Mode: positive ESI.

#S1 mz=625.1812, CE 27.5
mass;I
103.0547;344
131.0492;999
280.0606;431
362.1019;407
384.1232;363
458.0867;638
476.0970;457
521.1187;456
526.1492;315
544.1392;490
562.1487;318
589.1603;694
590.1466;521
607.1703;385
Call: Precursor loses H2O to 607.1703, 2 H2O to 589.1603. Low-mass fragments fit 103.0547 C8H7+. Formula candidates: C34H29N2O10+, score 0.50. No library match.

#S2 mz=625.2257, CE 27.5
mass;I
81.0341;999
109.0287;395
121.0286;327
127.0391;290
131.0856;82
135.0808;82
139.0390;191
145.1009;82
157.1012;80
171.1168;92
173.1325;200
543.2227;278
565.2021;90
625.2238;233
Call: Formula candidates: C26H42O15P+, score 0.61; C31H38NaO12+, score 0.20. If right, neutral C26H41O15P, [M+H]+. If C26H42O15P+: main product ions: 543.2227 C22H40O13P+, 173.1325 C13H17+, 171.1168 C13H15+, 157.1012 C12H13+, 145.1009 C11H13+, 139.0390 C7H7O3+, 135.0808 C9H11O+, 131.0856 C10H11+, 127.0391 C6H7O3+, 121.0286 C7H5O2+, 109.0287 C6H5O2+, 81.0341 C5H5O+. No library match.

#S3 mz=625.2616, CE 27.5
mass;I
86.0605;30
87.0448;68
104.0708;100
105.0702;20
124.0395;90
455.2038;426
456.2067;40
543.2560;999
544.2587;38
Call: Low-mass fragments fit 124.0395 C6H6NO2+, 104.0708 C4H10NO2+. No formula scored well. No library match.

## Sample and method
Source given for the study: Scutellaria barbata
Acquired on: Q Exactive
Study: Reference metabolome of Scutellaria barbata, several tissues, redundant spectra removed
